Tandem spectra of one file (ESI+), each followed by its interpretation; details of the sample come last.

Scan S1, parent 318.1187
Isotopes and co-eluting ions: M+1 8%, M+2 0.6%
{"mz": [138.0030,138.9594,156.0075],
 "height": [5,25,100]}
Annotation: Ranked ion formulas (unconfirmed): C13H20NO8+ (score 0.53, explains 62%). Retention time: 2076 s. Collision energy 35.

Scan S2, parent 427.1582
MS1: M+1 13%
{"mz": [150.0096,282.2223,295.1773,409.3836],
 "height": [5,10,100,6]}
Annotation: Ranked ion formulas (unconfirmed): C14H28N4O9P+ (score 0.08, explains 54%). Retention time: 2117 s. Collision energy 35.

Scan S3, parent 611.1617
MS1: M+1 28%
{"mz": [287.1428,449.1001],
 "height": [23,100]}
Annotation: Tentative composition C27H31O16+. This scan alone may not settle the call. Some main peaks are unassigned, so the spectrum may be mixed. Retention time: 2152 s. Collision energy 35.

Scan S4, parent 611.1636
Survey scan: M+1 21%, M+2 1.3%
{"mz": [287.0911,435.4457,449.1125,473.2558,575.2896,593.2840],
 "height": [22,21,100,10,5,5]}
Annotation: Composition C27H31O16+; not identified further. This scan alone may not settle the call. Retention time: 2173 s. Collision energy 35.

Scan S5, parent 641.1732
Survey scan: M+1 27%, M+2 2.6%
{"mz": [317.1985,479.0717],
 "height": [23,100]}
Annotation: Tentative composition C28H33O17+. This scan alone may not settle the call. Some main peaks are unassigned, so the spectrum may be mixed. Retention time: 2174 s. Collision energy 35.

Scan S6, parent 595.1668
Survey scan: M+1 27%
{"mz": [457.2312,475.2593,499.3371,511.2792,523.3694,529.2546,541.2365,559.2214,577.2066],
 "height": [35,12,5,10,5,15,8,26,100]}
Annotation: Tentative composition C27H31O15+. This scan alone may not settle the call. Some main peaks are unassigned, so the spectrum may be mixed. Retention time: 2191 s. Collision energy 35.

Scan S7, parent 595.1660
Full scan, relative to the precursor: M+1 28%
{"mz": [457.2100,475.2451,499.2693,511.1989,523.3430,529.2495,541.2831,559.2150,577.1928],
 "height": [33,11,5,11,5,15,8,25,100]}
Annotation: Tentative composition C27H31O15+. This scan alone may not settle the call. Some main peaks are unassigned, so the spectrum may be mixed. Retention time: 2212 s. Collision energy 35.

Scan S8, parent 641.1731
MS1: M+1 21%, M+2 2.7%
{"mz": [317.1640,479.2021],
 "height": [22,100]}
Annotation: Tentative composition C28H33O17+. This scan alone may not settle the call. Some main peaks are unassigned, so the spectrum may be mixed. Retention time: 2222 s. Collision energy 35.

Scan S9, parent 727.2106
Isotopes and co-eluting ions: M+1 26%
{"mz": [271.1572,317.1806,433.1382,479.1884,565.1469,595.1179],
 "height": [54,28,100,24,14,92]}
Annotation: Ranked ion formulas (unconfirmed): C36H36N2NaO13+ (score 0.36, explains 98%). Retention time: 2256 s. Collision energy 35.

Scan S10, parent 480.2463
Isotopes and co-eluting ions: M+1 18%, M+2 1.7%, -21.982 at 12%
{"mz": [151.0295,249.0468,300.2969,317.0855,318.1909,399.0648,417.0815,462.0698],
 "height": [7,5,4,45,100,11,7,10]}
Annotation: Ranked ion formulas (unconfirmed): C20H39N3O8P+ (score 0.38, explains 55%). Retention time: 2275 s. Collision energy 35.

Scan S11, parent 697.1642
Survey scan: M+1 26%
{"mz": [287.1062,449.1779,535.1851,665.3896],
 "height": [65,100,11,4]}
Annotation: Ranked ion formulas (unconfirmed): C34H30N2NaO13+ (score 0.38, explains 78%). Retention time: 2287 s. Collision energy 35.

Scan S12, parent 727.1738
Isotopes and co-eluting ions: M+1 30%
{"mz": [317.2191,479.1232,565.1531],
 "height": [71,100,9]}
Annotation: Ranked ion formulas (unconfirmed): C41H31N2O9S+ (score 0.12, explains 91%). Retention time: 2317 s. Collision energy 35.

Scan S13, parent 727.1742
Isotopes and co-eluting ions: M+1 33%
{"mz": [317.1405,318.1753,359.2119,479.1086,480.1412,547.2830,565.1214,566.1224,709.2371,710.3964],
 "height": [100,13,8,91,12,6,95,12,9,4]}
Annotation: Neutral losses: C6H10O5 to 565.1214. Ranked ion formulas (unconfirmed): C41H31N2O9S+ (score 0.17, explains 74%). Retention time: 2340 s. Collision energy 35.

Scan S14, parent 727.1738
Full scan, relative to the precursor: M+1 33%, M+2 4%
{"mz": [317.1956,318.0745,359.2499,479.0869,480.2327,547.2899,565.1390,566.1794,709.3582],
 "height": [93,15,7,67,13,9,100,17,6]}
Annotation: Ranked ion formulas (unconfirmed): C41H31N2O9S+ (score 0.27, explains 71%). Retention time: 2366 s. Collision energy 35.

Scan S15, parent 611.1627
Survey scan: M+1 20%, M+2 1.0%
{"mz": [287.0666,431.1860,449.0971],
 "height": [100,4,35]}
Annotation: Tentative composition C27H31O16+. This scan alone may not settle the call. Some main peaks are unassigned, so the spectrum may be mixed. Retention time: 2480 s. Collision energy 35.

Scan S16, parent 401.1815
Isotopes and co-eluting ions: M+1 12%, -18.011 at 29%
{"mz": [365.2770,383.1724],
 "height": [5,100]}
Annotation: Neutral losses: H2O to 383.1724. Retention time: 2499 s. Collision energy 35.

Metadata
Listed for the study as a whole: Petroselinum crispum, blank sample
Instrument: LTQ-FT (Thermo Fisher Scientific)
Sample metadata: organism: Petroselinum crispum; cultivar: Paramount; treatment: cultivation shelf grown; tissue: shoot
Study: LC-MS analysis of parsley
